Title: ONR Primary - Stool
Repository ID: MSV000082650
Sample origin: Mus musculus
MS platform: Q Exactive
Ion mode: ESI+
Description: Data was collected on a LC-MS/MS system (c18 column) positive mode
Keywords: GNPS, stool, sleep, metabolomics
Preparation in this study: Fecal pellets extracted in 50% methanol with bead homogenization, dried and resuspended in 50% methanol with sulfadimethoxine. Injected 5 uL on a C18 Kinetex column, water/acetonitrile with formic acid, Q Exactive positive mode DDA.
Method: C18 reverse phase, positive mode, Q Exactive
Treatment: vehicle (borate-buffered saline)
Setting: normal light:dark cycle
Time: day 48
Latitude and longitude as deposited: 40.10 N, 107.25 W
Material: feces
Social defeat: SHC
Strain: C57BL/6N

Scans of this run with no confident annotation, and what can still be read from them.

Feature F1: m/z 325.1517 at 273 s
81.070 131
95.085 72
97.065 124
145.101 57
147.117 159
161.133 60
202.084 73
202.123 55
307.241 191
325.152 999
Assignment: The ion is C17H22N2NaO3+. Likely class: Tetrapyrroles and derivatives. Another ion of the same compound would help confirm this.
Peaks: 325.152: precursor; 202.123: C13H16NO+ (C4H6NNaO2 lost); 202.084: C10H13NNaO2+ (C7H9NO lost); 161.133: C12H17+ (C5H5N2NaO3 lost); 147.117: C11H15+ (C6H7N2NaO3 lost); 145.101: C11H13+ (C6H9N2NaO3 lost); 97.065: C6H9O+; 95.085: C7H11+; 81.070: C6H9+

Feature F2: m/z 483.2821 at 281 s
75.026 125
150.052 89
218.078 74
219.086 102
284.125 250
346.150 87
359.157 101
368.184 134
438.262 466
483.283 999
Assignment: Likely formula C26H40N2O5 ([M+Na]+, ion C26H40N2NaO5+). Another ion of the same compound would help confirm this.
Peaks: 483.283: precursor; 438.262: C25H37NNaO4+ (CH3NO lost); 368.184: C20H27NNaO4+ (C6H13NO lost); 359.157: C17H24N2NaO5+ (C9H16 lost); 346.150: C16H23N2NaO5+•; 284.125: C15H19NNaO3+ (C11H21NO2 lost); 219.086: C10H14NNaO3+•; 218.078: C10H13NNaO3+; 150.052: C6H9NNaO2+

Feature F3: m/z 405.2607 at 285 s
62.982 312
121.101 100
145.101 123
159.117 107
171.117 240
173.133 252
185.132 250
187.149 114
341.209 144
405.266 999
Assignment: By mass alone: 173.133 C13H17+, 171.117 C13H15+, 159.117 C12H15+, 145.101 C11H13+, 121.101 C9H13+.

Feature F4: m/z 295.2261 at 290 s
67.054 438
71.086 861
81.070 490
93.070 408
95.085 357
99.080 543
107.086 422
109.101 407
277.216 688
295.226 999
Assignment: Likely formula C18H30O3 ([M+H]+, ion C18H31O3+). Likely class: Fatty Acyls.
Peaks: 295.226: precursor; 277.216: C18H29O2+ (H2O lost); 109.101: C8H13+ (C10H18O3 lost); 107.086: C8H11+ (C10H20O3 lost); 99.080: C6H11O+ (C12H20O2 lost); 95.085: C7H11+; 93.070: C7H9+; 81.070: C6H9+; 71.086: C5H11+; 67.054: C5H7+

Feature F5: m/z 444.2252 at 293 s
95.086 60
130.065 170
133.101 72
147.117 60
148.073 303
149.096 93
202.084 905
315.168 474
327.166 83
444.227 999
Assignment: Best ion formula, uncertain: C25H31N3NaO3+.
Peaks: 444.227: precursor; 315.168: C16H24N2NaO3+ (C9H7N lost); 202.084: C10H13NNaO2+; 149.096: C10H13O+; 148.073: C7H11NNaO+; 147.117: C11H15+; 133.101: C10H13+; 130.065: C9H8N+; 95.086: C7H11+

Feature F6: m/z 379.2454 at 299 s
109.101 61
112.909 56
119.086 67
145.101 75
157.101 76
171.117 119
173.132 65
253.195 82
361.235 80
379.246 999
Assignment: [M+Na]+ of C20H36O5, probably Lagochilin, CC1CCC2C(C)(CO)C(O)CCC2(C)C12CCC(CO)(CCO)O2. Likely class: Prenol lipids.
Peaks: 379.246: precursor; 361.235: C20H34NaO4+ (H2O lost); 253.195: C19H25+ (CH11NaO5 lost); 173.132: C13H17+; 171.117: C13H15+; 157.101: C12H13+; 145.101: C11H13+; 119.086: C9H11+; 109.101: C8H13+
Possible structures for C20H36O5 [M+Na]+ (probability): 0.71 Lagochilin, CC1CCC2C(C)(CO)C(O)CCC2(C)C12CCC(CO)(CCO)O2; 0.29 other

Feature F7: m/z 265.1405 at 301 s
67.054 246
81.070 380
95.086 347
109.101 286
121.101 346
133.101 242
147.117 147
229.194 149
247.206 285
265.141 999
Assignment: Best ion formula, uncertain: C13H22NaO4+.
Peaks: 265.141: precursor; 147.117: C11H15+ (C2H7NaO4 lost); 133.101: C10H13+ (C3H9NaO4 lost); 121.101: C9H13+ (C4H9NaO4 lost); 109.101: C8H13+ (C5H9NaO4 lost); 95.086: C7H11+ (C6H11NaO4 lost); 81.070: C6H9+ (C7H13NaO4 lost); 67.054: C5H7+ (C8H15NaO4 lost)

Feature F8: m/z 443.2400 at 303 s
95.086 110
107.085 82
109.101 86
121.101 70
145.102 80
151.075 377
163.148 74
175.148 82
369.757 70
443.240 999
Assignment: Tentative formulas, best first: C19H40O9P+ (score 0.64, explains 88%); C21H40KO7+ (score 0.15, explains 88%); C24H36NaO6+ (score 0.09, explains 88%). The first would be C19H39O9P as [M+H]+. Under C19H40O9P+: fragment formulas: 175.148 C13H19+, 163.148 C12H19+, 151.075 C9H11O2+, 145.102 C11H13+, 121.101 C9H13+, 109.101 C8H13+, 107.085 C8H11+, 95.086 C7H11+.

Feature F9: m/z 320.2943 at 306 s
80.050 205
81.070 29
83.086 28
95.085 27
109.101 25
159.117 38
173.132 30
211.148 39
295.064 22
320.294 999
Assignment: Tentatively 16-pyridin-1-ium-1-ylhexadecan-1-ol, OCCCCCCCCCCCCCCCC[n+]1ccccc1 or a related isomer (C21H38NO, [M]+). Likely class: Pyridines and derivatives.
Peaks: 320.294: precursor; 173.132: C13H17+ (C8H21NO lost); 159.117: C12H15+ (C9H23NO lost); 109.101: C8H13+; 95.085: C7H11+; 83.086: C6H11+; 81.070: C6H9+; 80.050: C5H6N+
Possible structures (probability): 0.67 16-pyridin-1-ium-1-ylhexadecan-1-ol, OCCCCCCCCCCCCCCCC[n+]1ccccc1 as [M]+; 0.06 Funtumidine, CC(O)C1CCC2C3CCC4CC(N)CCC4(C)C3CCC12C as [M+H]+; 0.03 5-(14-methylpentadecyl)-1H-pyrrole-2-carbaldehyde, CC(C)CCCCCCCCCCCCCc1ccc(C=O)[nH]1 as [M+H]+; 0.24 other

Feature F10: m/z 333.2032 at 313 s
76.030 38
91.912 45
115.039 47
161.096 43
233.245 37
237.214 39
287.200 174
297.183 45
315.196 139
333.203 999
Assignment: Best ion formula, uncertain: C18H30NaO4+. This scan alone may not settle the call.

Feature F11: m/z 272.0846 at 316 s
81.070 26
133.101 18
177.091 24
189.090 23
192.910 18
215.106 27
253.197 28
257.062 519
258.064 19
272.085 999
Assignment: Likely formula C14H13N3OS ([M+H]+, ion C14H14N3OS+). This scan alone may not settle the call.
Peaks: 272.085: precursor; 257.062: C13H11N3OS+•; 81.070: C6H9+ (C8H5N3OS lost)
Possible structures for C14H13N3OS [M+H]+ (probability): 0.16 COc1cc(SC)ccc1-c1nc2ncccc2[nH]1; 0.04 COc1cc(SC)ccc1-c1nc2ccncc2[nH]1; 0.03 COc1c(-c2nc3ccncc3[nH]2)ccc(C)c1S; 0.77 other

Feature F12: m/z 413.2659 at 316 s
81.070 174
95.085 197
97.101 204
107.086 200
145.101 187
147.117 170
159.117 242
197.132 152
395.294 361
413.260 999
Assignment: By mass alone: 159.117 C12H15+, 147.117 C11H15+, 145.101 C11H13+, 107.086 C8H11+, 97.101 C7H13+, 95.085 C7H11+, 81.070 C6H9+.

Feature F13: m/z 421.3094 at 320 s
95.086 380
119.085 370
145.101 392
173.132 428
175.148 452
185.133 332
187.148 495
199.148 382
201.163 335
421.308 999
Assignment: By mass alone: 173.132 C13H17+, 145.101 C11H13+, 119.085 C9H11+, 95.086 C7H11+.

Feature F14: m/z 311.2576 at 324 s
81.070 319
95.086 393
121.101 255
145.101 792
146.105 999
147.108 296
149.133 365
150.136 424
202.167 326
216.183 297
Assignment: By mass alone: 149.133 C11H17+, 121.101 C9H13+, 95.086 C7H11+, 81.070 C6H9+.

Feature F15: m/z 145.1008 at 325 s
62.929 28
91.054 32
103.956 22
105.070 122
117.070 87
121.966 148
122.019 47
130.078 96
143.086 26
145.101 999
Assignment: The ion is C11H13+.
Peaks: 145.101: precursor; 130.078: C10H10+•; 117.070: C9H9+ (C2H4 lost); 105.070: C8H9+ (C3H4 lost); 91.054: C7H7+ (C4H6 lost)
